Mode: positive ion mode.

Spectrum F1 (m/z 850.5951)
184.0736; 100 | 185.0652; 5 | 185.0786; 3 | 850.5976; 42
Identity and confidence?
Ion C48H85NO9P+, likely [M+H]+ of C48H84NO9P; structure open. Confidence 0.72. Elutes at 3.1 min. Energy setting: 20.

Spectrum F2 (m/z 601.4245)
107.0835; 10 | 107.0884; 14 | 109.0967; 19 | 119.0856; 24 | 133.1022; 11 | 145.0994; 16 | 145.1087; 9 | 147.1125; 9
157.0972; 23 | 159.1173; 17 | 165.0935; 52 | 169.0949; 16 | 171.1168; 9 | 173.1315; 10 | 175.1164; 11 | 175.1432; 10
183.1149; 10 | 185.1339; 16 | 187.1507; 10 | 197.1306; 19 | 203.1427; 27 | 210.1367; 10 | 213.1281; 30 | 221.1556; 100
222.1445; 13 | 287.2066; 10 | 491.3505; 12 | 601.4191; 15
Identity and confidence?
Ion formula C40H57O4+; adduct and structure open. Likely class: Prenol lipids. A better scan would help confirm this. Confidence 0.96. Elutes at 3.1 min. Energy setting: 20.
Assigned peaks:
m/z 119.0856 C9H11+
m/z 133.1022 C10H13+
m/z 145.0994 C11H13+
m/z 159.1173 C12H15+
m/z 171.1168 C13H15+
m/z 173.1315 C13H17+
m/z 183.1149 C14H15+
m/z 185.1339 C14H17+
m/z 197.1306 C15H17+
m/z 203.1427 C14H19O+
m/z 213.1281 C15H17O+
m/z 221.1556 C14H21O2+
m/z 491.3505 C33H47O3+
m/z 601.4191 precursor

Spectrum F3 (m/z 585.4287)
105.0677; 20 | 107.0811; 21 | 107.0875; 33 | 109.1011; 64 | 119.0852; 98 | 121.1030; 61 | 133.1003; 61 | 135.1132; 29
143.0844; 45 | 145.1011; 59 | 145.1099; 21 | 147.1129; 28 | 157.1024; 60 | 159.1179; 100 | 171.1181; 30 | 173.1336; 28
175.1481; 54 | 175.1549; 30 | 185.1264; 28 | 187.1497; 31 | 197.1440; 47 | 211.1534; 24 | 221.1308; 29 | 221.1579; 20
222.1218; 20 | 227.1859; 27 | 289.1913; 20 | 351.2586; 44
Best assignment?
Ion formula probably C40H57O3+. Likely class: Prenol lipids. Confidence 0.85. Elutes at 3.1 min. Energy setting: 20.
Assigned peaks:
m/z 109.1011 C8H13+
m/z 119.0852 C9H11+
m/z 121.1030 C9H13+
m/z 133.1003 C10H13+
m/z 143.0844 C11H11+
m/z 145.1011 C11H13+
m/z 157.1024 C12H13+
m/z 159.1179 C12H15+
m/z 171.1181 C13H15+
m/z 173.1336 C13H17+
m/z 175.1481 C13H19+
m/z 187.1497 C14H19+
m/z 221.1308 C17H17+
Ranked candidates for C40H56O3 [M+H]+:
Antheraxanthin, CC(C=CC=C(C)C=CC1=C(C)CC(O)CC1(C)C)=CC=CC=C(C)C=CC=C(C)C=CC12OC1(C)CC(O)CC2(C)C: 22%
none of these: 78%

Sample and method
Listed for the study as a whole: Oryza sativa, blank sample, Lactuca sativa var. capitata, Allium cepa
MS platform: Waters Xevo G2 Q-Tof
Sample metadata: tissue: leaf, stem; growth med: soil (Bonsol II, promix and vermiculite); cultivar: Early income
Title: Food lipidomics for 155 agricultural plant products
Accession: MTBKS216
